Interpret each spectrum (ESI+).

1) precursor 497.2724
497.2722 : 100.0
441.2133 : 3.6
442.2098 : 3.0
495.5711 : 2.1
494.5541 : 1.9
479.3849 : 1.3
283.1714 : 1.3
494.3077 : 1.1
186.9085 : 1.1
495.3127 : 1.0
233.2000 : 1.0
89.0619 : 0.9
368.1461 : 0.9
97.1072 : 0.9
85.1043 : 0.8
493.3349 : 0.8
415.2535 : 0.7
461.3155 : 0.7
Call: Ion formula probably C28H42NaO4S+. This scan alone may not settle the call. Retention 411 s.

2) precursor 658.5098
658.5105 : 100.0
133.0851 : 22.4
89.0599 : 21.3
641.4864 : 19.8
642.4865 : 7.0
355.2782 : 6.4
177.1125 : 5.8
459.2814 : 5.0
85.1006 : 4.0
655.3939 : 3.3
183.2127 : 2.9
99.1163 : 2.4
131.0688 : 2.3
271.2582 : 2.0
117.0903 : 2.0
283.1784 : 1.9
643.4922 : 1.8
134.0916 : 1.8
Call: [M+NH4]+ of C33H68O11; a weak lead is C13-Alcohol-10-ethoxylate, CCCCCCCCCCCCCOCCOCCOCCOCCOCCOCCOCCOCCOCCOCCO or something close to it. Class: Organooxygen compounds. Retention 404 s.
Candidates for C33H68O11 [M+NH4]+, with the chance of each: 0.40 C13-Alcohol-10-ethoxylate, CCCCCCCCCCCCCOCCOCCOCCOCCOCCOCCOCCOCCOCCOCCO; 0.07 CC(C)CCCCCCCCCCOCCOCCOCCOCCOCCOCCOCCOCCOCCOCCO; 0.53 other

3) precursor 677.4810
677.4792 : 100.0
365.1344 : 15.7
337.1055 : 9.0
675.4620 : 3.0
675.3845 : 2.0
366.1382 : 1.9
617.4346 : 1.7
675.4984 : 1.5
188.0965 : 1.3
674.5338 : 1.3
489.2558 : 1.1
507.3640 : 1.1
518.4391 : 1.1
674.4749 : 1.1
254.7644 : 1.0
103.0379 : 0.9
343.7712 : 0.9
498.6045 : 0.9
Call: Ion formula probably C34H70NaO11+. This ion alone may not settle the call. Retention 409 s.

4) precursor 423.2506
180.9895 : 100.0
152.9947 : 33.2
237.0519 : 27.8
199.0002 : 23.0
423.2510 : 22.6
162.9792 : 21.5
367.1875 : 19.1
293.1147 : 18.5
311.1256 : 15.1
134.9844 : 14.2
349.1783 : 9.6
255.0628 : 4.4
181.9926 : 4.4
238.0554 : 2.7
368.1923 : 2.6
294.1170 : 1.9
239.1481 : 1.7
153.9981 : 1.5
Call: [M+H]+ of C20H39O7P, probably dibutyl 2-dibutoxyphosphorylbutanedioate, CCCCOC(=O)CC(C(=O)OCCCC)P(=O)(OCCCC)OCCCC. Retention 398 s.
Candidates for C20H39O7P [M+H]+, with the chance of each: 0.76 dibutyl 2-dibutoxyphosphorylbutanedioate, CCCCOC(=O)CC(C(=O)OCCCC)P(=O)(OCCCC)OCCCC; 0.24 other

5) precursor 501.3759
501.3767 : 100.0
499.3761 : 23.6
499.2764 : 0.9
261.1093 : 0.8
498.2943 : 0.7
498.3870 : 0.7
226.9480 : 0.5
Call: Ion formula probably C26H54NaO7+. This ion alone may not settle the call. Retention 420 s.

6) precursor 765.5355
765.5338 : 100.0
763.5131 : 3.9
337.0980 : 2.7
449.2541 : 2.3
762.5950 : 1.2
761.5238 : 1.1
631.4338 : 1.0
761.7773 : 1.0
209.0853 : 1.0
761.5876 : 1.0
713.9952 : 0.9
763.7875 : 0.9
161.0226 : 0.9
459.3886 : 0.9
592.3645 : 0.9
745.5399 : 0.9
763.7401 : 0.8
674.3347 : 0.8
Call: Ion formula probably C38H78NaO13+. This ion alone may not settle the call. Retention 413 s.

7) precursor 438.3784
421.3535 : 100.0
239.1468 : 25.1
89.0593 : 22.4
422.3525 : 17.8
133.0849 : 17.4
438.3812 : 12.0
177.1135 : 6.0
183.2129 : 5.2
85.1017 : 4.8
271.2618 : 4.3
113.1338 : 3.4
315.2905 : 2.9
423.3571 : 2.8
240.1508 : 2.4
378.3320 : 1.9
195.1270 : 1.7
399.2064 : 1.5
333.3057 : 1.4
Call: C23H52NO6+; most likely C23H48O6 as [M+NH4]+. No structure assigned. Class: Organooxygen compounds. This scan alone may not settle the call. Retention 407 s.
Candidates for C23H48O6 [M+NH4]+, with the chance of each: 0.30 2-[2-[2-[2-(2-tridecoxyethoxy)ethoxy]ethoxy]ethoxy]ethanol, CCCCCCCCCCCCCOCCOCCOCCOCCOCCO; 0.03 CCCCCCC(C)CCCCCOCCOCCOCCOCCOCCO (in silico); 0.67 other

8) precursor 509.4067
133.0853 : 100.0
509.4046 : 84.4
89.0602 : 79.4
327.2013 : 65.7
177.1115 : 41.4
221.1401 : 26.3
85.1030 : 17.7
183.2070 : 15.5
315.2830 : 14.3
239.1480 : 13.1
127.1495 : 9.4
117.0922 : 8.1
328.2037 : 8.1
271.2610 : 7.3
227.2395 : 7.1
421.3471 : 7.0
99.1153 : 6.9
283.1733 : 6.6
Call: C27H57O8+; most likely C27H56O8 as [M+H]+. No structure assigned. Retention 407 s.
Candidates for C27H56O8 [M+H]+, with the chance of each: 0.27 CCCCCCCCCCCCCOCCOCCOCCOCCOCCOCCOCCO; 0.11 CC(C)CCCCCCCCCCOCCOCCOCCOCCOCCOCCOCCO; 0.62 other

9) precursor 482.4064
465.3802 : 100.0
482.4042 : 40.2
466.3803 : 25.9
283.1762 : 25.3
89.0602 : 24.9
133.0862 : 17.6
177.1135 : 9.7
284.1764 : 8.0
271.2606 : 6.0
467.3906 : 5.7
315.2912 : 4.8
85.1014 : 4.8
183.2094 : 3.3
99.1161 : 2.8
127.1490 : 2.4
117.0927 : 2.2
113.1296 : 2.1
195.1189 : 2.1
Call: C25H56NO7+; most likely C25H52O7 as [M+NH4]+. No structure assigned. Class: Organooxygen compounds. Retention 401 s.
Candidates for C25H52O7 [M+NH4]+, with the chance of each: 0.33 CCCCCCCCCCCCCOCCOCCOCCOCCOCCOCCO; 0.15 CC(C)CCCCCCCCCCOCCOCCOCCOCCOCCOCCO; 0.52 other

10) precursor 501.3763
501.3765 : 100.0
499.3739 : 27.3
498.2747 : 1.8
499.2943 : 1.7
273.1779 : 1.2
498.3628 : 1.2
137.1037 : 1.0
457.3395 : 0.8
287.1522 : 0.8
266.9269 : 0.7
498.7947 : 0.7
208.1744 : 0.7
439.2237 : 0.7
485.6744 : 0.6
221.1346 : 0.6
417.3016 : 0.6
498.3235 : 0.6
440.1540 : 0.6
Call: Ion formula probably C26H54NaO7+. This ion alone may not settle the call. Retention 413 s.

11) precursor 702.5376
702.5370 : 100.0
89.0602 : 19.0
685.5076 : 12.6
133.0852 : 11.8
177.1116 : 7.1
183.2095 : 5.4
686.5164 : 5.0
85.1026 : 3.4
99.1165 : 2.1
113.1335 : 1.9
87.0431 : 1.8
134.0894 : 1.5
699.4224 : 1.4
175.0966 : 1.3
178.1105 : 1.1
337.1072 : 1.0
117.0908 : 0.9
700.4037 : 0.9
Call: [M+NH4]+ of C35H72O12; a weak lead is CCCCCCCCCCCCCOCCOCCOCCOCCOCCOCCOCCOCCOCCOCCOCCO or something close to it. Class: Organooxygen compounds. Retention 402 s.
Candidates for C35H72O12 [M+NH4]+, with the chance of each: 0.41 CCCCCCCCCCCCCOCCOCCOCCOCCOCCOCCOCCOCCOCCOCCOCCO; 0.07 CC(C)CCCCCCCCCCOCCOCCOCCOCCOCCOCCOCCOCCOCCOCCOCCO; 0.52 other

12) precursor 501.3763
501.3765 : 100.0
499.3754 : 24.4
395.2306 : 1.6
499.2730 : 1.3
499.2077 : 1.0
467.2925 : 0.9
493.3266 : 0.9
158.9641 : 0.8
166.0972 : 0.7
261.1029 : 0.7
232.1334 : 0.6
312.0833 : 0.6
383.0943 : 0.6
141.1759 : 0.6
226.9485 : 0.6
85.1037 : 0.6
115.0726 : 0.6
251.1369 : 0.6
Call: Ion formula probably C26H54NaO7+. This ion alone may not settle the call. Retention 414 s.

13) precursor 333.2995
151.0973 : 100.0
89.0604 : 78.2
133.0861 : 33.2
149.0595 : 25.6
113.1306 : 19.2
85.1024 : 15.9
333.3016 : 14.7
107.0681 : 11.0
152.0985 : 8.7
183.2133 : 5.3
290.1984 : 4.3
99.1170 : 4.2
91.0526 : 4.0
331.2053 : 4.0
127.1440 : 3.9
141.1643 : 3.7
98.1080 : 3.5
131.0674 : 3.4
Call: C19H41O4+; most likely C19H40O4 as [M+H]+. No structure assigned. Class: Organooxygen compounds. This scan alone may not settle the call. Retention 409 s.
Candidates for C19H40O4 [M+H]+, with the chance of each: 0.46 2-[2-(2-tridecoxyethoxy)ethoxy]ethanol, CCCCCCCCCCCCCOCCOCCOCCO; 0.04 2-[2-[2-(11-methyldodecoxy)ethoxy]ethoxy]ethanol, CC(C)CCCCCCCCCCOCCOCCOCCO; 0.50 other

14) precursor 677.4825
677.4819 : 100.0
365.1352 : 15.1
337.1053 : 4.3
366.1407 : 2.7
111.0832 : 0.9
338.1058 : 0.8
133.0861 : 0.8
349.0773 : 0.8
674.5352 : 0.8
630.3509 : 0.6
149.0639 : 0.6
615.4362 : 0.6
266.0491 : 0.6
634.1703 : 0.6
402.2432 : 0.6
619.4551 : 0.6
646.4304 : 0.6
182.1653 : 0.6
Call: Ion formula probably C34H70NaO11+. This ion alone may not settle the call. Retention 417 s.

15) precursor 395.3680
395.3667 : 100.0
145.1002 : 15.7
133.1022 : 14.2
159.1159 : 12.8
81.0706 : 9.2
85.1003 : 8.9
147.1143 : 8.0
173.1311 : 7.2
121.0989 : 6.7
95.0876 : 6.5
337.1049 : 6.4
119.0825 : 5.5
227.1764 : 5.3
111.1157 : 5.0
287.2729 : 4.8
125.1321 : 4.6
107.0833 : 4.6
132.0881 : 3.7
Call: Composition C29H47+; not identified further. This scan alone may not settle the call. Retention 418 s.

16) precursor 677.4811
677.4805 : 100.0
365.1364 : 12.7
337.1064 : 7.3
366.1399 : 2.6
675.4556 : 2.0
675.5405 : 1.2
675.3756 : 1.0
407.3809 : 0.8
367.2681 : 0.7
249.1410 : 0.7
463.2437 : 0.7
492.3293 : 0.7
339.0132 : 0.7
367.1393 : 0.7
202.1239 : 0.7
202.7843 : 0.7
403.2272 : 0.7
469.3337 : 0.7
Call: Ion formula probably C34H70NaO11+. This ion alone may not settle the call. Retention 415 s.

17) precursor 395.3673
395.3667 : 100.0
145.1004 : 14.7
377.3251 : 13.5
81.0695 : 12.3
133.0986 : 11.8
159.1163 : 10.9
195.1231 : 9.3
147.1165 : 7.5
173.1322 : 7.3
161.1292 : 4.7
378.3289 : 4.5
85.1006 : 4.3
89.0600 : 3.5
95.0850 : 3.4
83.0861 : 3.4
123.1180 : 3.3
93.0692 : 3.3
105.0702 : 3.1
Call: Ion formula probably C29H47+. This scan alone may not settle the call. Retention 416 s.
Candidates, with the chance of each: 0.11 Ikshusterol, CCC(CCC(C)C1CCC2C3C(O)C=C4CC(O)CCC4(C)C3CCC12C)C(C)C as [M+H-2H2O]+; 0.08 CCC(CCC(C)C1CCC2C3C=CC4=CC=CCC4(C)C3CCC12C)C(C)C as [M+H]+; 0.05 CC=C(CCC(C)C1CCC2C3CC=C4C=CCCC4(C)C3CCC12C)C(C)C as [M+H]+; 0.76 other

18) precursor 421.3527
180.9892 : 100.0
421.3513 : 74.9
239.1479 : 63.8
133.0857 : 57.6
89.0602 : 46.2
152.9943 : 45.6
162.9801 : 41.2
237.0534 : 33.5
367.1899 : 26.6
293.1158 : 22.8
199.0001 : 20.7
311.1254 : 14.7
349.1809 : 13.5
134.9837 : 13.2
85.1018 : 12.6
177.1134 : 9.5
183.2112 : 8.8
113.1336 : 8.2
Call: C23H49O6+; most likely C23H48O6 as [M+H]+. No structure assigned. Much of the strong signal is not assigned to this ion. Retention 401 s.

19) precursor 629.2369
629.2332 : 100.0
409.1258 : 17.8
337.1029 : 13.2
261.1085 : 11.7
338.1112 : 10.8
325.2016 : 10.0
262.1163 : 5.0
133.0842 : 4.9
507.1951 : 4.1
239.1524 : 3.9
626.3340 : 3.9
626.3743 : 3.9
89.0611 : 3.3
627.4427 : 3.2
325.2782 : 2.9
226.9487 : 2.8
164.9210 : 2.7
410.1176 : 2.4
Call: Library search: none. Formula: undetermined. Retention 411 s.

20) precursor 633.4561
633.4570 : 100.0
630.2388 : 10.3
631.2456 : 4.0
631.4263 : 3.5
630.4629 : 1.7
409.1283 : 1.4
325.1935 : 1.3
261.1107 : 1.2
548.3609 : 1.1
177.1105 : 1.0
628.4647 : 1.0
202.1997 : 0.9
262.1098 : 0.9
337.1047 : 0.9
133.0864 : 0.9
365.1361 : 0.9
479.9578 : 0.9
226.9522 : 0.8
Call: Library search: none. Formula: undetermined. Small ions: 133.0864 C6H13O3+. Retention 411 s.

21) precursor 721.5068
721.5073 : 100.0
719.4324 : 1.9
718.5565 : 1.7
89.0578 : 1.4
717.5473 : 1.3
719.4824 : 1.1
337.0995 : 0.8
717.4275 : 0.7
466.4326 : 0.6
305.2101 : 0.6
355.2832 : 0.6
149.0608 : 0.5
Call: Ion formula probably C36H74NaO12+. This ion alone may not settle the call. Retention 415 s.

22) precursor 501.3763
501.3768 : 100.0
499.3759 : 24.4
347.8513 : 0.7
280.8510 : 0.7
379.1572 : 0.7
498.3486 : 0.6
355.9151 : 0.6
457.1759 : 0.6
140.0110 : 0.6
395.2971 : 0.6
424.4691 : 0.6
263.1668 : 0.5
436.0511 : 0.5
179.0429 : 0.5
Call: Ion formula probably C26H54NaO7+. This ion alone may not settle the call. Retention 420 s.

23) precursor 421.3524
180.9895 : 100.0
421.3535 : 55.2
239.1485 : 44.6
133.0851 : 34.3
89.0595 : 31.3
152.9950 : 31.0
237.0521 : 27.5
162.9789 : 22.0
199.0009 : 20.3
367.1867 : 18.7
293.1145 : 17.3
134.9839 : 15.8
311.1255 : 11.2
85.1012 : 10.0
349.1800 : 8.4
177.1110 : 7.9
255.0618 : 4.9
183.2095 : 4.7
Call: C23H49O6+; most likely C23H48O6 as [M+H]+. No structure assigned. Much of the strong signal is not assigned to this ion. Retention 401 s.

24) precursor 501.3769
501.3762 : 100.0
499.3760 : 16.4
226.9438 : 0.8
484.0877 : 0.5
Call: Ion formula probably C26H54NaO7+. This ion alone may not settle the call. Retention 421 s.

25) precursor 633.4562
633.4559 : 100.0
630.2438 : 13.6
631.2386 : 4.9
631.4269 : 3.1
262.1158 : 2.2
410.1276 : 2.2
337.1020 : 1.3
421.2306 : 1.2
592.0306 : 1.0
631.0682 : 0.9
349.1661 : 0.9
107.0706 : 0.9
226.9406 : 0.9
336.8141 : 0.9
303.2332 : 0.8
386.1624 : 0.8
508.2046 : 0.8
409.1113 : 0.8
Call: Ion formula probably C32H66NaO10+. This ion alone may not settle the call. Retention 412 s.

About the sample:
Sample origin: Homo sapiens
Mass spectrometer: maXis
Material: feces
Title: Danone fermentation study
MassIVE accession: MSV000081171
